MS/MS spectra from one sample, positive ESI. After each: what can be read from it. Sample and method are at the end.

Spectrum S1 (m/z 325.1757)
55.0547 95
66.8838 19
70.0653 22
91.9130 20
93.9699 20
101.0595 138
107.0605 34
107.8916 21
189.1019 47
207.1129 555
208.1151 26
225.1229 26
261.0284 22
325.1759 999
Candidate ion formulas, none certain: C16H25N2O5+ 0.79. Top candidate: [M+H]+ of C16H24N2O5. Under C16H25N2O5+: fragments: 225.1229 C11H17N2O3+, 207.1129 C11H15N2O2+, 189.1019 C11H13N2O+, 107.0605 C6H7N2+, 101.0595 C5H9O2+, 55.0547 C4H7+. Elutes at 1.9 min.

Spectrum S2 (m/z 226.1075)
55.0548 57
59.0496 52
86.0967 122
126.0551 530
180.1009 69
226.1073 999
Tentative composition C11H16NO4+. Elutes at 1.6 min.
Fragment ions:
226.1073 C11H16NO4+ (precursor)
126.0551 C6H8NO2+
86.0967 C5H12N+
59.0496 C3H7O+
55.0548 C4H7+

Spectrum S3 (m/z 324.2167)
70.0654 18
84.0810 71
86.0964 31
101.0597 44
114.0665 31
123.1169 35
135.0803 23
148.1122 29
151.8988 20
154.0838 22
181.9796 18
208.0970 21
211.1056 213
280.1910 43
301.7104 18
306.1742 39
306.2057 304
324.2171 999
Composition C18H30NO4+; not identified further. This scan alone may not settle the call. Elutes at 2.1 min.
Chance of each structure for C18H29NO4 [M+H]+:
CCC(O)c1ccc(OCC(O)CN2CCCCC2)c(OC)c1: 0.14
other: 0.86
Fragment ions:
324.2171 C18H30NO4+ (precursor)
306.2057 C18H28NO3+
280.1910 C16H26NO3+
208.0970 C11H14NO3+
148.1122 C10H14N+
135.0803 C9H11O+
123.1169 C9H15+
101.0597 C5H9O2+
86.0964 C5H12N+
84.0810 C5H10N+
70.0654 C4H8N+

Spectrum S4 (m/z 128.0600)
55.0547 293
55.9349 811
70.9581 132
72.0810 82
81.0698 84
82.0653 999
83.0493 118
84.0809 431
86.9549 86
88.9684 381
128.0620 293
By mass alone: 83.0493 C5H7O+, 82.0653 C5H8N+, 55.0547 C4H7+. Elutes at 2.0 min.

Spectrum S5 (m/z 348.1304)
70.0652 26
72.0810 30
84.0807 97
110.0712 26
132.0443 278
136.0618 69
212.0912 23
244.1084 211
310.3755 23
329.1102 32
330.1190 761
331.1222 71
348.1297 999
Candidate ion formulas, none certain: C15H18N5O5+ 0.64. Top candidate: [M+H]+ of C15H17N5O5. Under C15H18N5O5+: main product ions: 330.1190 C15H16N5O4+, 244.1084 C13H14N3O2+, 136.0618 C5H6N5+, 132.0443 C8H6NO+, 84.0807 C5H10N+. Elutes at 2.2 min.

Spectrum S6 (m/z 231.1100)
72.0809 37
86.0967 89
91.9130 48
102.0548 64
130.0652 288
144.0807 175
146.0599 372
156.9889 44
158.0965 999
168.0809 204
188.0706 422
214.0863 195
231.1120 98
By mass alone: 102.0548 C4H8NO2+, 86.0967 C5H12N+. Candidate ion formulas, none certain: C11H16N2NaO2+ 0.09. Elutes at 1.9 min.

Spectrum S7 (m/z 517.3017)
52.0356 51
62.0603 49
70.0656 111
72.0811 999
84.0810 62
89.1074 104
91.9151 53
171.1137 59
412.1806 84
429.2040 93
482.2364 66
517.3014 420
[M+NH4]+ of C28H33N7O2; a weak lead is osimertinib, C=CC(=O)Nc1cc(Nc2nccc(-c3cn(C)c4ccccc34)n2)c(OC)cc1N(C)CCN(C)C or something close to it. Elutes at 2.2 min.
Chance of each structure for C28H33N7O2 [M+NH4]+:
osimertinib, C=CC(=O)Nc1cc(Nc2nccc(-c3cn(C)c4ccccc34)n2)c(OC)cc1N(C)CCN(C)C: 0.10
other: 0.90
Fragment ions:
517.3014 C28H37N8O2+ (precursor)
429.2040 C24H25N6O2+
171.1137 C8H15N2O2+
89.1074 C4H13N2+
84.0810 C5H10N+
72.0811 C4H10N+
70.0656 C4H8N+
62.0603 C2H8NO+

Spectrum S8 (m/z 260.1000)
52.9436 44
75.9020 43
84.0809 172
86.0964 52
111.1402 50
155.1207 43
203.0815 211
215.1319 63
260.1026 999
By mass alone: 86.0964 C5H12N+, 84.0809 C5H10N+. Commonly read as 86.0964 (leucine or isoleucine immonium), 84.0809 (lysine or pipecolate immonium), though other structures fit. Elutes at 2.0 min.

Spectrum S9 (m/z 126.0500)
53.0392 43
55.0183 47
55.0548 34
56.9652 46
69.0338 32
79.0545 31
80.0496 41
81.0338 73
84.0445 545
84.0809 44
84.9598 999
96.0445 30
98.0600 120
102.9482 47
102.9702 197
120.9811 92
No confident match or formula. Elutes at 2.1 min.

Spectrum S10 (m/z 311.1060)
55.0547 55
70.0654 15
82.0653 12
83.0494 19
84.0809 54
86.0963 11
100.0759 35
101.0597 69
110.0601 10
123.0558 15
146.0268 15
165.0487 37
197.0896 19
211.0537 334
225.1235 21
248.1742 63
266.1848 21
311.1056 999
Neutral losses: C6H10O4 to 165.0487. By mass alone: 101.0597 C5H9O2+, 100.0759 C5H10NO+, 84.0809 C5H10N+, 83.0494 C5H7O+, 55.0547 C4H7+. Commonly read as 84.0809 (lysine or pipecolate immonium), though other structures fit. Candidate ion formulas, none certain: C14H19N2O4S+ 0.38. Elutes at 2.2 min.

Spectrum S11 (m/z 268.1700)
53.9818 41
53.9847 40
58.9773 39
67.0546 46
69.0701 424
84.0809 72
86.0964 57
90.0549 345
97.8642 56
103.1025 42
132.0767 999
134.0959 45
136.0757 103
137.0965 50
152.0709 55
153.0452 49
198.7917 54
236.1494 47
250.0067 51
By mass alone: 136.0757 C8H10NO+, 90.0549 C3H8NO2+, 86.0964 C5H12N+, 84.0809 C5H10N+, 69.0701 C5H9+. Elutes at 2.1 min.

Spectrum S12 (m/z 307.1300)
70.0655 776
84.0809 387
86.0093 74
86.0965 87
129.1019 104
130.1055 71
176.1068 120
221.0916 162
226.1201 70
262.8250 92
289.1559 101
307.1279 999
By mass alone: 129.1019 C6H13N2O+, 86.0965 C5H12N+, 84.0809 C5H10N+, 70.0655 C4H8N+. Commonly read as 84.0809 (lysine or pipecolate immonium), 70.0655 (proline immonium), though other structures fit. Elutes at 2.1 min.

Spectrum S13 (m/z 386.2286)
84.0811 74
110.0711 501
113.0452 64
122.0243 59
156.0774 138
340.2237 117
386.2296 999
Tentative composition C18H32N3O6+. Class: Carboxylic acids and derivatives. Elutes at 1.6 min.
Fragment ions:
386.2296 C18H32N3O6+ (precursor)
340.2237 C17H30N3O4+
156.0774 C6H10N3O2+
122.0243 C6H4NO2+
110.0711 C5H8N3+
84.0811 C5H10N+

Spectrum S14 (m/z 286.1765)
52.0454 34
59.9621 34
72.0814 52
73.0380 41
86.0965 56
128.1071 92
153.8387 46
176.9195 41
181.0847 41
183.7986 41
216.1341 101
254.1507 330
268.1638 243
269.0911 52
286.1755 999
Composition C13H24N3O4+; not identified further. This scan alone may not settle the call. Elutes at 2.0 min.
Fragment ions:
286.1755 C13H24N3O4+ (precursor)
254.1507 C12H20N3O3+
216.1341 C9H18N3O3+
181.0847 C8H11N3O2+•
128.1071 C7H14NO+
86.0965 C5H12N+
72.0814 C4H10N+

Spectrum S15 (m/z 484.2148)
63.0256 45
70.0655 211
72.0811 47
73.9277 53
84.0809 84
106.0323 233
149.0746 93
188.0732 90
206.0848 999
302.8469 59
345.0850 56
Candidate ion formulas, none certain: C27H34NO5S+ 0.54. Top candidate: [M+H]+ of C27H33NO5S. Under C27H34NO5S+: assigned ions: 206.0848 C8H16NO3S+, 188.0732 C8H14NO2S+, 106.0323 C3H8NOS+, 84.0809 C5H10N+, 72.0811 C4H10N+, 70.0655 C4H8N+, 63.0256 C2H7S+. Elutes at 2.2 min.

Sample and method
Organism: Mus musculus
MS platform: Q Exactive
Study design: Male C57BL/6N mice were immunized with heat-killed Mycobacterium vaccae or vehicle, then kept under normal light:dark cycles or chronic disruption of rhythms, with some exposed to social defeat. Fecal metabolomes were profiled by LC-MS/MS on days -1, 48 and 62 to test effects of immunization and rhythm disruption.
This injection: social defeat: SHC; latitude and longitude as deposited: 40.10 N, 107.25 W; strain: C57BL/6N; method: C18 reverse phase, positive mode, Q Exactive; treatment: vehicle (borate-buffered saline); time: day 48; setting: chronic disruption of rhythms; material: feces
Study: ONR Primary - Stool
Tags: GNPS, stool, sleep, metabolomics
